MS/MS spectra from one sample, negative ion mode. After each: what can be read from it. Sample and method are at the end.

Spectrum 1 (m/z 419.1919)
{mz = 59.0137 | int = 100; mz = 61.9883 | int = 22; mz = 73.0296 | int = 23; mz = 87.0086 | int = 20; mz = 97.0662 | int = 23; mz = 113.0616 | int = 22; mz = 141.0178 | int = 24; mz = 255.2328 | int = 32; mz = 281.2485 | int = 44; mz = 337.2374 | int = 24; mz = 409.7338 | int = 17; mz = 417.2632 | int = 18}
Ion formula C19H31O10-; adduct and structure open. This scan alone may not settle the call. Confidence 0.95. The spectrum may be mixed. RT = 299 s CE 30.
Fragment ions: m/z 59.0137 C2H3O2-; m/z 73.0296 C3H5O2-; m/z 87.0086 C3H3O3-; m/z 97.0662 C6H9O-; m/z 113.0616 C6H9O2-

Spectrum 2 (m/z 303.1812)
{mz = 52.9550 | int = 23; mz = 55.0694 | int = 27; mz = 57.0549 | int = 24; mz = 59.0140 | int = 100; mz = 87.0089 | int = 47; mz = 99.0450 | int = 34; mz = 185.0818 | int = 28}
Best ion formula, uncertain: C15H27O6-. Confidence 0.88. The spectrum may be mixed. RT = 299 s CE 30.
Fragment ions: m/z 59.0140 C2H3O2-; m/z 87.0089 C3H3O3-; m/z 99.0450 C5H7O2-; m/z 185.0818 C9H13O4-

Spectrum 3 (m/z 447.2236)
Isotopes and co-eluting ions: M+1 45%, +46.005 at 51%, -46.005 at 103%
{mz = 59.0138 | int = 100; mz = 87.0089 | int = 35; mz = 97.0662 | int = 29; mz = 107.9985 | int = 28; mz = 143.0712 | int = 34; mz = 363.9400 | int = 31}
Ion formula C21H35O10-; adduct and structure open. This scan alone may not settle the call. Confidence 0.92. RT = 299 s CE 30.
Fragment ions: m/z 59.0138 C2H3O2-; m/z 87.0089 C3H3O3-; m/z 97.0662 C6H9O-; m/z 143.0712 C7H11O3-

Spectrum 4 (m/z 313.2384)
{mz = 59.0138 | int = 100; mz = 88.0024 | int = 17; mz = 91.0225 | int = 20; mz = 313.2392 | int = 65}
Best ion formula, uncertain: C18H33O4-. Confidence 0.66. The spectrum may be mixed. RT = 299 s CE 30.
Fragment ions: m/z 59.0138 C2H3O2-; m/z 313.2392 C18H33O4- (precursor)

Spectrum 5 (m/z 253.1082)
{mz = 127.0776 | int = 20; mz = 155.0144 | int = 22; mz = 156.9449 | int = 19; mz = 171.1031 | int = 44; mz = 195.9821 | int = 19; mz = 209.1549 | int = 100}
Best ion formula, uncertain: C13H17O5-. This ion alone may not settle the call. The spectrum may be mixed. RT = 299 s CE 30.

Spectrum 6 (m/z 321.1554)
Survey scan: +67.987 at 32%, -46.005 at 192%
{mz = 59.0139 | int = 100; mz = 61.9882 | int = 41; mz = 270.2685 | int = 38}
Best ion formula, uncertain: C14H25O8-. This scan alone may not settle the call. Confidence 0.89. RT = 299 s CE 30.
Fragment ions: m/z 59.0139 C2H3O2-

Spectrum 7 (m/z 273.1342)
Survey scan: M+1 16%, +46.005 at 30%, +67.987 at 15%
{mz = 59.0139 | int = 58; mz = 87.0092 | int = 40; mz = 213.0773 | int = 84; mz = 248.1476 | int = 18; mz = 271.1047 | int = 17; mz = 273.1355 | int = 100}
Best ion formula, uncertain: C13H21O6-. Confidence 0.90. RT = 300 s CE 30.
Fragment ions: m/z 59.0139 C2H3O2-; m/z 87.0092 C3H3O3-; m/z 213.0773 C10H13O5- (loss of C3H8O); m/z 273.1355 C13H21O6- (precursor)

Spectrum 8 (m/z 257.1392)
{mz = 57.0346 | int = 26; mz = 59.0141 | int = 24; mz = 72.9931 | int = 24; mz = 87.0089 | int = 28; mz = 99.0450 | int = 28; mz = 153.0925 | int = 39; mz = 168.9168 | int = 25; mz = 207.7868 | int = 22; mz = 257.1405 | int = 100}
Best ion formula, uncertain: C13H21O5-. Confidence 0.83. The spectrum may be mixed. RT = 300 s CE 30.
Possible structures for C13H22O5 [M-H]- (probability): 3,7-dihydroxy-4,8-dimethyl-5-oxoundec-10-enoic acid, C=CCC(C)C(O)CC(=O)C(C)C(O)CC(=O)O (39%); Phomolide H, CCCC1CC(O)C(O)C=CC(OC)CC(=O)O1 (7%); CC1(C)OC2CCC3(O)CC(OC3CCO)C2O1 (3%); not listed (51%)
Fragment ions: m/z 57.0346 C3H5O-; m/z 59.0141 C2H3O2-; m/z 72.9931 C2HO3-; m/z 87.0089 C3H3O3-; m/z 99.0450 C5H7O2-; m/z 153.0925 C9H13O2-; m/z 257.1405 C13H21O5- (precursor)

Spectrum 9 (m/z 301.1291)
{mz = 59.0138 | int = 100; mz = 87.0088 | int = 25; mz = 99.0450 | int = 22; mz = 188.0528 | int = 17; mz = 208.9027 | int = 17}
Best ion formula, uncertain: C14H21O7-. Confidence 0.85. The spectrum may be mixed. RT = 300 s CE 30.
Fragment ions: m/z 59.0138 C2H3O2-; m/z 87.0088 C3H3O3-; m/z 99.0450 C5H7O2-

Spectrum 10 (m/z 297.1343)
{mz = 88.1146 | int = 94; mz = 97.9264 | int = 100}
Best ion formula, uncertain: C15H21O6-. This scan alone may not settle the call. The spectrum may be mixed. RT = 300 s CE 30.

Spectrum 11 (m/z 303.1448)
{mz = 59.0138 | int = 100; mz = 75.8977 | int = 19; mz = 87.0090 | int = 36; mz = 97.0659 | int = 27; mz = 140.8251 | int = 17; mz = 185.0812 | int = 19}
Best ion formula, uncertain: C14H23O7-. Confidence 0.81. The spectrum may be mixed. RT = 300 s CE 30.
Fragment ions: m/z 59.0138 C2H3O2-; m/z 87.0090 C3H3O3-; m/z 97.0659 C6H9O-; m/z 185.0812 C9H13O4-

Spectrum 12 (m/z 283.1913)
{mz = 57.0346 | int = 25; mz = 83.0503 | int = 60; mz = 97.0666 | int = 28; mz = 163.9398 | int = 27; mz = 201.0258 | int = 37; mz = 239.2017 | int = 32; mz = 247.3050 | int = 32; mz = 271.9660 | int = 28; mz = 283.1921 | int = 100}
Best ion formula, uncertain: C16H27O4-. Confidence 0.90. The spectrum may be mixed. RT = 300 s CE 30.
Fragment ions: m/z 57.0346 C3H5O-; m/z 83.0503 C5H7O-; m/z 97.0666 C6H9O-; m/z 239.2017 C15H27O2- (loss of CO2); m/z 283.1921 C16H27O4- (precursor)

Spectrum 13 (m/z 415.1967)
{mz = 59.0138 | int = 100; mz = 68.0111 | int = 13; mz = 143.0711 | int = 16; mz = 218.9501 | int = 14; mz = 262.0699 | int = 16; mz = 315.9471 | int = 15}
Ion formula C20H31O9-; adduct and structure open. This scan alone may not settle the call. Confidence 0.92. The spectrum may be mixed. RT = 300 s CE 30.
Fragment ions: m/z 59.0138 C2H3O2-; m/z 143.0711 C7H11O3-; m/z 262.0699 C10H14O8-•

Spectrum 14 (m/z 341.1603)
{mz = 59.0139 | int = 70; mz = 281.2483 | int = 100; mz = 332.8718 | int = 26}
Best ion formula, uncertain: C17H25O7-. This scan alone may not settle the call. The spectrum may be mixed. RT = 300 s CE 30.

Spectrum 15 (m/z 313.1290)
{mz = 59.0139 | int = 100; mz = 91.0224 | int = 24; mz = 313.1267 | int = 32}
Best ion formula, uncertain: C15H21O7-. This scan alone may not settle the call. Confidence 0.83. The spectrum may be mixed. RT = 301 s CE 30.
Fragment ions: m/z 59.0139 C2H3O2-; m/z 313.1267 C15H21O7- (precursor)

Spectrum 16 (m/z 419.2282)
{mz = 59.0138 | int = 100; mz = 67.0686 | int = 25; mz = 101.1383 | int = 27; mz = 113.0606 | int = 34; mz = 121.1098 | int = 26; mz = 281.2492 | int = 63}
Ion formula C20H35O9-; adduct and structure open. This scan alone may not settle the call. Confidence 0.92. The spectrum may be mixed. RT = 301 s CE 30.
Fragment ions: m/z 59.0138 C2H3O2-; m/z 113.0606 C6H9O2-

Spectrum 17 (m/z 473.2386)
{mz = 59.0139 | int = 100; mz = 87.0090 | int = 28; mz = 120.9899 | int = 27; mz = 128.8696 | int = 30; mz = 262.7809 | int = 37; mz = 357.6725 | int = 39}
Best ion formula, uncertain: C23H37O10-. This scan alone may not settle the call. The spectrum may be mixed. RT = 301 s CE 30.

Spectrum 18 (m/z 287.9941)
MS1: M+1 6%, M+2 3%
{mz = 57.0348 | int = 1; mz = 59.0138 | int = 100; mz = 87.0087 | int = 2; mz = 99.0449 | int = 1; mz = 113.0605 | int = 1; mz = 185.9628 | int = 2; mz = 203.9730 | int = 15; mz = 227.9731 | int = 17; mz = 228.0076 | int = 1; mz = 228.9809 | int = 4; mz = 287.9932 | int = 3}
Tentative formulas, best first: C8H8N3O5P2- 0.66; C6H11NO8PS- 0.27. The first would be C8H9N3O5P2 as [M-H]-. Assuming C8H8N3O5P2-: main product ions: 227.9731 C6H4N3O3P2-, 203.9730 C4H4N3O3P2-, 59.0138 C2H3O2-. Losses from the precursor: C2H4O2 to 227.9731. RT = 301 s CE 30.

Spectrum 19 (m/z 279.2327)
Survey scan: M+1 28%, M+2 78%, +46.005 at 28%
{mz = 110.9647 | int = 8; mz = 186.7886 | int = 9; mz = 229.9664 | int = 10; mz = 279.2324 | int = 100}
Best ion formula, uncertain: C18H31O2-. This scan alone may not settle the call. RT = 301 s CE 30.

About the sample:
Sample origin: Caenorhabditis elegans
Instrument: Thermo Orbitrap ID-X Tribrid
Sample: method: negative mode lipidomics, C18; time: day 1 adult; medium: NGM plates with OP50, 51 mM NaCl; genotype: osm-8(dr170) mutant; material: whole worms (day 1 adults); sample source: C.Elegans tissue
Project: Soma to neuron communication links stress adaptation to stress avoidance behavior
